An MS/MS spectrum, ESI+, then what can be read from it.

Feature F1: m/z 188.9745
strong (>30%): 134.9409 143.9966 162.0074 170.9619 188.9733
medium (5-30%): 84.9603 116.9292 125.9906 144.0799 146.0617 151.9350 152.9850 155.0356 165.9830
Likely inorganic or metal-containing ion. This scan alone may not settle the call. Observed at 78 s.

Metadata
Organism: Homo sapiens
Instrument: maXis
Extract: ethanol-water 1:1
Method: C18 reverse phase, ESI positive, maXis
Material: facial skin swab
Clinical group: healthy
Project: Shiseido skin samples
Keywords: skin, beauty products
MassIVE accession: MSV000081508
